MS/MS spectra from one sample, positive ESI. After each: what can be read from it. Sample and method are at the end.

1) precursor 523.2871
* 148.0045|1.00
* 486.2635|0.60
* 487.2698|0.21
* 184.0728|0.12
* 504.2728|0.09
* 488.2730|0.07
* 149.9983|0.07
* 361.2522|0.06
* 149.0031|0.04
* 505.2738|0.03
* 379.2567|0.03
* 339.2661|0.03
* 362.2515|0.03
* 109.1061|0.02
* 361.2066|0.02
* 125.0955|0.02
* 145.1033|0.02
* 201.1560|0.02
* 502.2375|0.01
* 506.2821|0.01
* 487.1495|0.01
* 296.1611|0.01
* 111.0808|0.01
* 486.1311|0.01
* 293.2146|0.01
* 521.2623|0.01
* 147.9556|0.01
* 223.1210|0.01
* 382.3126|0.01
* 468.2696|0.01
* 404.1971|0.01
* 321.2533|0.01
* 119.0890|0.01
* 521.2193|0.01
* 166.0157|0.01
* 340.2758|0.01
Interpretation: [M+Na]+ of C26H45NO6S; probably Taurodeoxycholic acid, CC(CCC(=O)NCCS(=O)(=O)O)C1CCC2C3CCC4CC(O)CCC4(C)C3CC(O)C12C or a near isomer. Likely class: Steroids and steroid derivatives. The selected precursor is its M+1 isotope peak. Confidence 0.71. Elutes at 284 s.

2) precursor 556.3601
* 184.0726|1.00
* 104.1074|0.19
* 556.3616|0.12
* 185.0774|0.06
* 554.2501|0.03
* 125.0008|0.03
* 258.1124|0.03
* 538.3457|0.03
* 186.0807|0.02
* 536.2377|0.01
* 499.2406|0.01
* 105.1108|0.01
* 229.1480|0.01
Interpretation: A weak lead: LPC 18:0;O2, C26H54NO9P, [M+H]+. Confidence 0.78. Elutes at 285 s.
Peak assignments: 104.1074: C5H14NO+

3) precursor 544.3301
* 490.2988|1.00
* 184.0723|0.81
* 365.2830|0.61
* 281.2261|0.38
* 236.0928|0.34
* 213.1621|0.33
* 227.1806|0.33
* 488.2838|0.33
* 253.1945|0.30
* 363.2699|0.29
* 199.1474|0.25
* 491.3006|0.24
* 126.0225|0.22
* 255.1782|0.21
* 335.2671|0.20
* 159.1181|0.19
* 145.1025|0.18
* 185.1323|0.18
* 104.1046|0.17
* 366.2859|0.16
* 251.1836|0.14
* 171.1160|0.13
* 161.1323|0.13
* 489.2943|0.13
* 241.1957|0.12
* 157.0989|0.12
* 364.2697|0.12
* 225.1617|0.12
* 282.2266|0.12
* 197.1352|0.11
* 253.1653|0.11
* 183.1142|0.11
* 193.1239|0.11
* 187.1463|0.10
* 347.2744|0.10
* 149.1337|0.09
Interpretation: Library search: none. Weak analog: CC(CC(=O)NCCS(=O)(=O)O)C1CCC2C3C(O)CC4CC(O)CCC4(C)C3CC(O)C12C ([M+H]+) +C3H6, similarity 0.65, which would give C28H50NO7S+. Ranked ion formulas (unconfirmed): C28H50NO7S+ (score 0.29, explains 96%). Losses from the precursor: 3 H2O to 490.2988, C6H12O6 to 364.2697. Low-mass fragments fit 161.1323 C12H17+, 149.1337 C11H17+. Elutes at 287 s.

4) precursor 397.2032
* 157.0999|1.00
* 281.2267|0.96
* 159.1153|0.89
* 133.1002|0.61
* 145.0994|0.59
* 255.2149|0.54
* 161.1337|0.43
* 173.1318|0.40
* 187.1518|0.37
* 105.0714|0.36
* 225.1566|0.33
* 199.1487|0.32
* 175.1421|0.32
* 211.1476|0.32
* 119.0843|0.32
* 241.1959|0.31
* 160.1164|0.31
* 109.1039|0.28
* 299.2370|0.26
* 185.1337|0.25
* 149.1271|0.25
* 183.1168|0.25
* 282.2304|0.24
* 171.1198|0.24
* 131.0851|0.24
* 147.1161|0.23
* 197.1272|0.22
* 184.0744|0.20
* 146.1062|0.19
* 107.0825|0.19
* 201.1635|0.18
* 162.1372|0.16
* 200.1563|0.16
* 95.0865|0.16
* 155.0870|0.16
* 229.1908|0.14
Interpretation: Likely pregnenolone sulfate, CC(=O)C1CCC2C3CC=C4CC(OS(=O)(=O)O)CCC4(C)C3CCC12C (C21H32O5S, [M+H]+). Likely class: Steroids and steroid derivatives. Confidence 0.80. Elutes at 289 s.
Candidates for C21H32O5S [M+H]+, with the chance of each: 0.80 pregnenolone sulfate, CC(=O)C1CCC2C3CC=C4CC(OS(=O)(=O)O)CCC4(C)C3CCC12C; 0.20 not listed
Peak assignments: 95.0865: C7H11+; 105.0714: C5H13S+; 119.0843: C9H11+; 131.0851: C10H11+; 133.1002: C10H13+; 145.0994: C11H13+; 147.1161: C11H15+; 155.0870: C9H15S+; 157.0999: C12H13+; 159.1153: C12H15+; 161.1337: C9H21S+; 171.1198: C10H19S+; 173.1318: C13H17+; 183.1168: C14H15+; 187.1518: C11H23S+; 201.1635: C15H21+; 211.1476: C16H19+; 281.2267: C18H33S+; 299.2370: C21H31O+ from *C1CCC2(C)C(=CCC3C2CCC2(C)C(C(C)=O)CCC32)C1

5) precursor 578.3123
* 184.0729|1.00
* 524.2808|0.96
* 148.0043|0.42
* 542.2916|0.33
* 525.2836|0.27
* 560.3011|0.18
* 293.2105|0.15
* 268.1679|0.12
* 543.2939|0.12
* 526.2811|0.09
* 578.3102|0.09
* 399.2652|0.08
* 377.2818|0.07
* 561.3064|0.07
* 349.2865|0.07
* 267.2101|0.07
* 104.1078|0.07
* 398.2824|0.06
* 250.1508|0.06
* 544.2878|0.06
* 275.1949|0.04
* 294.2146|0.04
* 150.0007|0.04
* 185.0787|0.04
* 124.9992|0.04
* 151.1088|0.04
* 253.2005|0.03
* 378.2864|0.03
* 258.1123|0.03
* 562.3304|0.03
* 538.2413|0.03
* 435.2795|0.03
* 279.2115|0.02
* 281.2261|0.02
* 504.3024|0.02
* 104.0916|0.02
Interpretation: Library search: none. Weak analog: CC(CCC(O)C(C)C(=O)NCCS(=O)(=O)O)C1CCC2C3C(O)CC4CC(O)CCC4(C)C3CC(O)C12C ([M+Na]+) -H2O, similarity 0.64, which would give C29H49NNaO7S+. Ranked ion formulas (unconfirmed): C31H48NO7S+ (score 0.27, explains 95%). Losses from the precursor: H2O to 560.3011, 2 H2O to 542.2916, 3 H2O to 524.2808. Low-mass fragments fit 104.1078 C5H14NO+. Elutes at 290 s.

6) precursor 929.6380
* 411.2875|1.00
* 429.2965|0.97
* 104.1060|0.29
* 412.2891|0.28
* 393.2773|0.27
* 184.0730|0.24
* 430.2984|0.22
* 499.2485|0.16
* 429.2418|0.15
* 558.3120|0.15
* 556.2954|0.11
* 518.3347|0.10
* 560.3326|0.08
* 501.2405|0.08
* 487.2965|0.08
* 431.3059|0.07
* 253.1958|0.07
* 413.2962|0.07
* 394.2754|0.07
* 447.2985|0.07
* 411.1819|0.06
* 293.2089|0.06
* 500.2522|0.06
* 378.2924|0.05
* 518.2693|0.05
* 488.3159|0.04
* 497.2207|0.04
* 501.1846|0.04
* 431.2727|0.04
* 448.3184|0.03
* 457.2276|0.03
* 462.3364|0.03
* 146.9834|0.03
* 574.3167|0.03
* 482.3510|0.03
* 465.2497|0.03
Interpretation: Tentative composition C54H89O12+. Another ion of the same compound would help confirm this. Confidence 0.83. Elutes at 301 s.
Peak assignments: 253.1958: C19H25+; 293.2089: C18H29O3+; 393.2773: C27H37O2+; 411.2875: C27H39O3+; 429.2418: C29H33O3+; 429.2965: C27H41O4+; 447.2985: C34H39+; 487.2965: C36H39O+; 501.2405: C35H33O3+

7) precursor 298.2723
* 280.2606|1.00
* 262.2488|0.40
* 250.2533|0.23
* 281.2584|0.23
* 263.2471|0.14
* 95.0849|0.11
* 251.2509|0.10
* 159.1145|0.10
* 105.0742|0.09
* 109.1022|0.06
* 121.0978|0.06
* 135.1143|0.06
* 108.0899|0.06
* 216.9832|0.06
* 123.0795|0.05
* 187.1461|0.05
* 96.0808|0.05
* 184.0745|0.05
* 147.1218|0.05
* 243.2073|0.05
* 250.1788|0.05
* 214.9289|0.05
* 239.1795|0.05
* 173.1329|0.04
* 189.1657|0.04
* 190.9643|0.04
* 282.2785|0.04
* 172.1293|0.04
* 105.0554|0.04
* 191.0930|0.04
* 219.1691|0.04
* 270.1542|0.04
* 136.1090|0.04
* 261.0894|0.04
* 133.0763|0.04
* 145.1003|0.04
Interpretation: Likely formula C18H35NO2 ([M+H]+, ion C18H36NO2+). Confidence 0.81. Elutes at 307 s.
Peak assignments: 95.0849: C7H11+; 96.0808: C6H10N+; 109.1022: C8H13+; 123.0795: C8H11O+; 250.2533: C17H32N+ (CH4O2 lost); 280.2606: C18H34NO+ (H2O lost)

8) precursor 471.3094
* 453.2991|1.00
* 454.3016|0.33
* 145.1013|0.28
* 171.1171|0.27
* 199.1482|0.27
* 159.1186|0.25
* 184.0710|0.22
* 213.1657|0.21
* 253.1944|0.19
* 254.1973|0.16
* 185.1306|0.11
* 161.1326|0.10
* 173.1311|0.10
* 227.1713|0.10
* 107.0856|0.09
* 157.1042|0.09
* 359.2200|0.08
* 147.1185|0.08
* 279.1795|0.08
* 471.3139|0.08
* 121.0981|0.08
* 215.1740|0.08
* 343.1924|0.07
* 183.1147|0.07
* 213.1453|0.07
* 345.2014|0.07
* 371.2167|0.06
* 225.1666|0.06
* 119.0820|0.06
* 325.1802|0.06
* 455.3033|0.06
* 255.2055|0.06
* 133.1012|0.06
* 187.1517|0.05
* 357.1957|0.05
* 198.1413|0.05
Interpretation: Tentative composition C27H44NaO5+. Another ion of the same compound would help confirm this. Confidence 0.86. Elutes at 311 s.
Peak assignments: 107.0856: C8H11+; 133.1012: C10H13+; 145.1013: C11H13+; 161.1326: C12H17+; 171.1171: C13H15+; 199.1482: C15H19+; 213.1453: C10H22NaO3+; 371.2167: C21H32NaO4+; 453.2991: C27H42NaO4+ (H2O lost)

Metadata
Source given for the study: animalia
MS platform: maXis
Preparation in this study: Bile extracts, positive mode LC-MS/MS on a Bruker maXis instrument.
Method: positive mode LC-MS/MS, maXis
Material: bile
Project: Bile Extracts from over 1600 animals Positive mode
